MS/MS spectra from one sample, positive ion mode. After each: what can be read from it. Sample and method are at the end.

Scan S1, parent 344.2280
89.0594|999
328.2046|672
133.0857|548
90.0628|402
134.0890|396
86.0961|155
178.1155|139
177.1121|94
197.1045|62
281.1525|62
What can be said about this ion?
[M+NH4]+ of C14H30O8, probably heptaethylene glycol, OCCOCCOCCOCCOCCOCCOCCO. Class: Organooxygen compounds. Estimated probability 0.82. Eluted at 180 s.
Annotated peaks: 177.1121: C8H17O4+ (*CCOCCOCCOCCO) | 133.0857: C6H13O3+ (*CCOCCOCCO) | 89.0594: C4H9O2+ (*CCOCCO)
Possible structures for C14H30O8 [M+NH4]+ (probability): heptaethylene glycol, OCCOCCOCCOCCOCCOCCOCCO 0.82 | something else 0.18

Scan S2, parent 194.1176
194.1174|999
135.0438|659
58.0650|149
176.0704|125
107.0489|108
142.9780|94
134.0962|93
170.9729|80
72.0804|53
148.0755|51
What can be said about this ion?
Likely formula C11H15NO2 ([M+H]+, ion C11H16NO2+). Estimated probability 0.82. Eluted at 158 s.
Annotated peaks: 194.1174: precursor | 148.0755: C9H10NO+ (C2H6O lost) | 135.0438: C8H7O2+ (C3H9N lost) | 134.0962: C9H12N+ (C2H4O2 lost) | 107.0489: C7H7O+ (C4H9NO lost) | 72.0804: C4H10N+ (C7H6O2 lost) | 58.0650: C3H8N+ (C8H8O2 lost)

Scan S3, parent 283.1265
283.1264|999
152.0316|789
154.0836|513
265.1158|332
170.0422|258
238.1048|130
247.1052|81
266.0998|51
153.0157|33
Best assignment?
[M+Na]+ of C11H20N2O5; a weak lead is gamma-Glutamylleucine, CC(C)CC(NC(=O)CCC(N)C(=O)O)C(=O)O or something close to it. Class: Carboxylic acids and derivatives. Estimated probability 0.54. Eluted at 144 s.
Annotated peaks: 283.1264: precursor | 266.0998: C11H17NNaO5+ (NH3 lost) | 265.1158: C11H18N2NaO4+ (H2O lost) | 238.1048: C10H17NNaO4+ (CH3NO lost) | 170.0422: C5H9NNaO4+ (C6H11NO lost) | 154.0836: C6H13NNaO2+ (C5H7NO3 lost) | 153.0157: C5H6NaO4+ (C6H14N2O lost) | 152.0316: C5H7NNaO3+ (C6H13NO2 lost)
Possible structures for C11H20N2O5 [M+Na]+ (probability): gamma-Glutamylleucine, CC(C)CC(NC(=O)CCC(N)C(=O)O)C(=O)O 0.15 | gamma-Glu-Ile, CCC(C)C(NC(=O)CCC(N)C(=O)O)C(=O)O 0.05 | something else 0.80

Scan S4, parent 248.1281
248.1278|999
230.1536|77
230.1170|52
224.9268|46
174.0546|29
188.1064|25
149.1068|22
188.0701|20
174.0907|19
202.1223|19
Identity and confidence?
Ion formula probably C14H18NO3+. Estimated probability 0.79. Eluted at 147 s.
Annotated peaks: 248.1278: precursor | 230.1170: C14H16NO2+ (H2O lost) | 202.1223: C13H16NO+ (CH2O2 lost) | 188.1064: C12H14NO+ (C2H4O2 lost) | 188.0701: C11H10NO2+ (C3H8O lost) | 174.0907: C11H12NO+ (C3H6O2 lost) | 174.0546: C10H8NO2+ (C4H10O lost)

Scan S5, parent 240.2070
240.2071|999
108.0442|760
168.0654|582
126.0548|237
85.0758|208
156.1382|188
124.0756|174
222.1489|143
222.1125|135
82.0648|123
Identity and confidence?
Fragments with one fitting formula: 156.1382 C9H18NO+, 124.0756 C7H10NO+, 85.0758 C4H9N2+, 82.0648 C5H8N+. Eluted at 165 s.

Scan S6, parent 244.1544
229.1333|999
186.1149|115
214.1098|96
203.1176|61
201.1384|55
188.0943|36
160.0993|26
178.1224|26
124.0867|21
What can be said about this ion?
Ion formula C12H22NO4+; adduct and structure open. This scan alone may not settle the call. Some main peaks are unassigned, so the spectrum may be mixed. Eluted at 198 s.

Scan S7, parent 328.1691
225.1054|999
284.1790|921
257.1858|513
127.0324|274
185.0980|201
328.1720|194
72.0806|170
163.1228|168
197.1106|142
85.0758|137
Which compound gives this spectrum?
Mass differences fit CO2 to 284.1790. Formula candidates: C15H26N3O3S+, score 0.69. If right, neutral C15H25N3O3S, [M+H]+. Under C15H26N3O3S+: peaks explained: 284.1790 C14H26N3OS+, 257.1858 C13H25N2O3+, 225.1054 C11H17N2OS+, 197.1106 C10H17N2S+, 163.1228 C10H15N2+, 127.0324 C5H7N2S+, 85.0758 C4H9N2+, 72.0806 C4H10N+. Eluted at 170 s.

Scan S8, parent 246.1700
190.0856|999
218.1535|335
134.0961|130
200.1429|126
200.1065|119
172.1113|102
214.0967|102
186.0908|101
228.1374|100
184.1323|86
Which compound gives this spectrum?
Ion formula probably C12H24NO4+. This scan alone may not settle the call. Eluted at 184 s.

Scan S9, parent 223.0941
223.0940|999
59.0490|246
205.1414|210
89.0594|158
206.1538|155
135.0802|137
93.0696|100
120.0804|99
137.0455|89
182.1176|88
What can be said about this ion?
Fragments with one fitting formula: 137.0455 C5H5N4O+, 120.0804 C8H10N+, 93.0696 C7H9+, 89.0594 C4H9O2+, 59.0490 C3H7O+. Possible markers: 120.0804 (phenylalanine immonium), 89.0594 (polyethylene glycol unit). Eluted at 184 s.

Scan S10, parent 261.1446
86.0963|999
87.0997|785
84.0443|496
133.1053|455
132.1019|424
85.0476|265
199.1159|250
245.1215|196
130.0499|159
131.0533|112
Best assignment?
[M+H]+ of C11H20N2O5; probably gamma-Glutamylleucine, CC(C)CC(NC(=O)CCC(N)C(=O)O)C(=O)O or a near isomer. Class: Carboxylic acids and derivatives. Estimated probability 0.80. Eluted at 145 s.
Annotated peaks: 132.1019: C6H14NO2+ (C5H7NO3 lost) | 130.0499: C5H8NO3+ (C6H13NO2 lost) | 86.0963: C5H12N+ (C6H9NO5 lost) | 84.0443: C4H6NO+ (C7H15NO4 lost)
Possible structures for C11H20N2O5 [M+H]+ (probability): gamma-Glutamylleucine, CC(C)CC(NC(=O)CCC(N)C(=O)O)C(=O)O 0.31 | Glu-Leu, CC(C)CC(NC(=O)C(N)CCC(=O)O)C(=O)O 0.04 | gamma-Glu-Ile, CCC(C)C(NC(=O)CCC(N)C(=O)O)C(=O)O 0.04 | something else 0.61

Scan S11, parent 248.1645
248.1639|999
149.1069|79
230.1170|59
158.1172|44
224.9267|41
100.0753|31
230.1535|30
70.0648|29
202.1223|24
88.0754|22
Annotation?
Likely formula C15H21NO2 ([M+H]+, ion C15H22NO2+). Estimated probability 0.78. Eluted at 144 s.
Annotated peaks: 248.1639: precursor | 230.1535: C15H20NO+ (H2O lost) | 202.1223: C13H16NO+ (C2H6O lost) | 158.1172: C8H16NO2+ (C7H6 lost) | 100.0753: C5H10NO+ (C10H12O lost) | 88.0754: C4H10NO+ (C11H12O lost) | 70.0648: C4H8N+ (C11H14O2 lost)

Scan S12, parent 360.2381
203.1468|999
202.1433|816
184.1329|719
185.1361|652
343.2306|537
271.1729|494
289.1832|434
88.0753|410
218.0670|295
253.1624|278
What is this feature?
Ion formula C18H34NO6+; adduct and structure open. This scan alone may not settle the call. Eluted at 196 s.

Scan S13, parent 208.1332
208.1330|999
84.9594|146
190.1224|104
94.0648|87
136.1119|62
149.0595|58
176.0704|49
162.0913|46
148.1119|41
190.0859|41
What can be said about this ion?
Ion formula C12H18NO2+; adduct and structure open. Estimated probability 1.00. Eluted at 170 s.
Annotated peaks: 208.1330: precursor | 190.1224: C12H16NO+ (H2O lost) | 162.0913: C10H12NO+ (C2H6O lost) | 149.0595: C9H9O2+ (C3H9N lost) | 148.1119: C10H14N+ (C2H4O2 lost) | 136.1119: C9H14N+ (C3H4O2 lost) | 94.0648: C6H8N+ (C6H10O2 lost)

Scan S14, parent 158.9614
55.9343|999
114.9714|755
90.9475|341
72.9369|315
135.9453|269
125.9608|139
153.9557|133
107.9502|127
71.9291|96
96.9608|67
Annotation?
Reads as inorganic or metal-containing ion. Estimated probability 0.80. Eluted at 194 s.

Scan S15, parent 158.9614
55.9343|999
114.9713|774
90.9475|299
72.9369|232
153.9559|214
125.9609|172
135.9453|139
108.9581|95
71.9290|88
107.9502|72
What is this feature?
Reads as inorganic or metal-containing ion. Estimated probability 0.80. Eluted at 187 s.

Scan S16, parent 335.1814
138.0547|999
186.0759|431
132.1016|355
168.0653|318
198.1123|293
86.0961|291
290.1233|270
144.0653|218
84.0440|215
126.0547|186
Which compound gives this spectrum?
Ion formula probably C14H27N2O7+. Class: Organooxygen compounds. Estimated probability 0.77. Eluted at 155 s.
Annotated peaks: 290.1233: C12H20NO7+ (C2H7N lost) | 198.1123: C10H16NO3+ (C4H11NO4 lost) | 186.0759: C8H12NO4+ (C6H15NO3 lost) | 168.0653: C8H10NO3+ (C6H17NO4 lost) | 144.0653: C6H10NO3+ (C8H17NO4 lost) | 138.0547: C7H8NO2+ (C7H19NO5 lost) | 132.1016: C6H14NO2+ | 126.0547: C6H8NO2+ | 86.0961: C5H12N+ | 84.0440: C4H6NO+

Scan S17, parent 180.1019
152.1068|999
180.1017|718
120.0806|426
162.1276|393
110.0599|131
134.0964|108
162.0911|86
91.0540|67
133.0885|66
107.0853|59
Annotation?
Likely formula C10H13NO2 ([M+H]+, ion C10H14NO2+). Estimated probability 0.73. Eluted at 187 s.
Annotated peaks: 180.1017: precursor | 162.0911: C10H12NO+ (H2O lost) | 152.1068: C9H14NO+ (CO lost) | 134.0964: C9H12N+ (CH2O2 lost) | 120.0806: C8H10N+ (C2H4O2 lost) | 110.0599: C6H8NO+ (C4H6O lost) | 107.0853: C8H11+ (C2H3NO2 lost) | 91.0540: C7H7+ (C3H7NO2 lost)
Possible structures for C10H13NO2 [M+H]+ (probability): fusaric acid, CCCCc1ccc(C(=O)O)nc1 0.21 | something else 0.79

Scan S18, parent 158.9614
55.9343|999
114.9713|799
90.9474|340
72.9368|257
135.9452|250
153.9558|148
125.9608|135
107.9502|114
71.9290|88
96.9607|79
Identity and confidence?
Reads as inorganic or metal-containing ion. Estimated probability 0.80. Eluted at 154 s.

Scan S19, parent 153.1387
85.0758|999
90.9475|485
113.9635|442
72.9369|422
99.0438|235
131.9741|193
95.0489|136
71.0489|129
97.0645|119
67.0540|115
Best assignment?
Ion formula probably C9H17N2+. This scan alone may not settle the call. Some main peaks are unassigned, so the spectrum may be mixed. Eluted at 194 s.

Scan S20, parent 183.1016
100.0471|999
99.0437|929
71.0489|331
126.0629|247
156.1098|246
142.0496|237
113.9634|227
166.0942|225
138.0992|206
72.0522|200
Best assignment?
Ion formula C10H15O3+; adduct and structure open. May be an in-source fragment. Some main peaks are unassigned, so the spectrum may be mixed. Eluted at 192 s.

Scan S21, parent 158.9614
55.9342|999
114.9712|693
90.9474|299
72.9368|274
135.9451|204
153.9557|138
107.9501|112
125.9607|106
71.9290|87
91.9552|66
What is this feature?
Reads as inorganic or metal-containing ion. Estimated probability 0.80. Eluted at 180 s.

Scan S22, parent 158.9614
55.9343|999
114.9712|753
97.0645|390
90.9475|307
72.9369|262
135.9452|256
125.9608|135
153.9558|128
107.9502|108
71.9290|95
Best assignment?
Reads as inorganic or metal-containing ion. Estimated probability 0.80. Eluted at 161 s.

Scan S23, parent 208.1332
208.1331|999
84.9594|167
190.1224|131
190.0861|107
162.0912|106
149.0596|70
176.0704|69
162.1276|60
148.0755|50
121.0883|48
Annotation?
Ion formula probably C12H18NO2+. Estimated probability 0.82. Eluted at 151 s.
Annotated peaks: 208.1331: precursor | 190.1224: C12H16NO+ (H2O lost) | 162.1276: C11H16N+ (CH2O2 lost) | 162.0912: C10H12NO+ (C2H6O lost) | 149.0596: C9H9O2+ (C3H9N lost) | 148.0755: C9H10NO+ (C3H8O lost) | 121.0883: C8H11N+•

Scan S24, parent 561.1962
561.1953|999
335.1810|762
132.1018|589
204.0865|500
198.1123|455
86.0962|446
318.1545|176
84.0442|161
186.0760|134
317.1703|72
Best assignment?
Ion formula probably C20H37N2O14S+. Estimated probability 0.53. Eluted at 145 s.
Annotated peaks: 561.1953: precursor | 335.1810: C14H27N2O7+ | 318.1545: C14H24NO7+ | 317.1703: C14H25N2O6+ | 204.0865: C8H14NO5+ | 198.1123: C10H16NO3+ | 186.0760: C8H12NO4+ | 132.1018: C6H14NO2+ | 86.0962: C5H12N+ | 84.0442: C4H6NO+

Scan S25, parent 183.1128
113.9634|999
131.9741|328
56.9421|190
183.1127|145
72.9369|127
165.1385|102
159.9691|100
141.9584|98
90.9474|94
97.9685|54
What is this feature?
Reads as inorganic or metal-containing ion. Estimated probability 0.80. Eluted at 151 s.

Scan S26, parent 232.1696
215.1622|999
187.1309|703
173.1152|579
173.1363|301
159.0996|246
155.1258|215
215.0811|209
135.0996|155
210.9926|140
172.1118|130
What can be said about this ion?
Ion formula C15H22NO+; adduct and structure open. This scan alone may not settle the call. Some main peaks are unassigned, so the spectrum may be mixed. Eluted at 177 s.

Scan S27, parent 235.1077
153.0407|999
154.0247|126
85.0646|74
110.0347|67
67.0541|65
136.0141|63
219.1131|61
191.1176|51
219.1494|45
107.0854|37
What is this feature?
Ion formula C12H15N2O3+; adduct and structure open. This scan alone may not settle the call. Eluted at 151 s.

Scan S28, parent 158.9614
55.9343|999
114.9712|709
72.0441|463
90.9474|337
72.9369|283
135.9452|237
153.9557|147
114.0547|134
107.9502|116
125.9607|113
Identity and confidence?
Reads as inorganic or metal-containing ion. Estimated probability 0.80. Eluted at 167 s.

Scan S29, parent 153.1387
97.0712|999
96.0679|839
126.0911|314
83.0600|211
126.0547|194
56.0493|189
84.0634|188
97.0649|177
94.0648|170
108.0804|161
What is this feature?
Ion formula probably C9H17N2+. Some main peaks are unassigned, so the spectrum may be mixed. Eluted at 189 s.

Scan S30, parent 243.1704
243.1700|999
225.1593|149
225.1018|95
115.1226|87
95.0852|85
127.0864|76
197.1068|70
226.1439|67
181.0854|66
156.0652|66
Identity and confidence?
Ion formula probably C12H23N2O3+. Estimated probability 0.79. Eluted at 160 s.
Annotated peaks: 243.1700: precursor | 226.1439: C12H20NO3+ (NH3 lost) | 225.1593: C12H21N2O2+ (H2O lost) | 156.0652: C7H10NO3+ (C5H13N lost) | 127.0864: C6H11N2O+ (C6H12O2 lost) | 115.1226: C6H15N2+ (C6H8O3 lost) | 95.0852: C7H11+ (C5H12N2O3 lost)

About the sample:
Acquired on: Orbitrap Fusion Lumos
Method: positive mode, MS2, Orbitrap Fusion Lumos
Material: algal extract
Title: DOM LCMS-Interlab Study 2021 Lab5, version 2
